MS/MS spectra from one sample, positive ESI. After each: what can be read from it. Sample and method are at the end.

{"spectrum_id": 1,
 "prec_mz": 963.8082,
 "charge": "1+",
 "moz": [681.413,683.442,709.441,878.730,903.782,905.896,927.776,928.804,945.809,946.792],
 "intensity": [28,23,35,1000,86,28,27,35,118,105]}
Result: Tentative composition C61H107N2O6+. Another ion of the same compound would help confirm this. It comes off at 27.0 min.

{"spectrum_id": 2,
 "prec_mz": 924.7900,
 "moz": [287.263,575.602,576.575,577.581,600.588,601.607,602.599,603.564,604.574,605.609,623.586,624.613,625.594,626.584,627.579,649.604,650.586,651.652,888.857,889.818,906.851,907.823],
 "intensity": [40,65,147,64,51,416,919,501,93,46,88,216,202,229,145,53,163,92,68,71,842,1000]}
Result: The ion is C59H104NO6+. What was isolated is the M+2 isotope of that ion. It comes off at 27.0 min.

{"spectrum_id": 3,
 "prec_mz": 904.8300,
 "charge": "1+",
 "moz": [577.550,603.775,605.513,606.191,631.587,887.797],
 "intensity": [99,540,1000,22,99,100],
 "assignment": ["","","C38H69O5+","","C38H79O6+",""]}
Result: C57H110NO6+; most likely C57H106O6 as [M+NH4]+. No structure assigned. It comes off at 28.3 min.

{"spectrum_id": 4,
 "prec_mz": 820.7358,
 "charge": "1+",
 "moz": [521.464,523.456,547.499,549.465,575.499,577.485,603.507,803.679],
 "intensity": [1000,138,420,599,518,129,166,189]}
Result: Tentative composition C51H98NO6+. It comes off at 27.0 min.

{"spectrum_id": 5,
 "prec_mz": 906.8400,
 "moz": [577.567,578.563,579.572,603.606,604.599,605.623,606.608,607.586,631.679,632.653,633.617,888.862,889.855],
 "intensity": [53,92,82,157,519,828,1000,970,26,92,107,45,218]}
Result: Tentative composition C57H110NO6+. What was isolated is the M+2 isotope of that ion. It comes off at 28.4 min.

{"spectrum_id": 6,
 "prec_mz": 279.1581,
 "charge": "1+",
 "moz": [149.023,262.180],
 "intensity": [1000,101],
 "assignment": ["C8H5O3+",""]}
Result: C16H23O4+; most likely C16H22O4 as [M+H]+. No structure assigned. Likely class: Benzene and substituted derivatives. It comes off at 29.1 min.
Chance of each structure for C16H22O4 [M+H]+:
Dibutyl phthalate, CCCCOC(=O)c1ccccc1C(=O)OCCCC 30%
Diisobutyl phthalate, CC(C)COC(=O)c1ccccc1C(=O)OCC(C)C 11%
Octyl hydrogen phthalate, CCCCCCCCOC(=O)c1ccccc1C(=O)O 7%
Butyl isobutyl phthalate, CCCCOC(=O)c1ccccc1C(=O)OCC(C)C 4%
something else 48%

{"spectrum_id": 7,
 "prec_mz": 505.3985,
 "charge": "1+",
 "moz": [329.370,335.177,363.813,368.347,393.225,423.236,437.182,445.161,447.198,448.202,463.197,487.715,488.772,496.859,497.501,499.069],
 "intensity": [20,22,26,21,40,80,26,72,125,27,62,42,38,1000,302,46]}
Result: Tentative composition C30H53N2O4+. A better scan would help confirm this. Much of the strong signal is not assigned to this ion. It comes off at 29.8 min.

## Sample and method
Sample origin: Homo sapiens
Acquired on: LTQ Velos ETD
Run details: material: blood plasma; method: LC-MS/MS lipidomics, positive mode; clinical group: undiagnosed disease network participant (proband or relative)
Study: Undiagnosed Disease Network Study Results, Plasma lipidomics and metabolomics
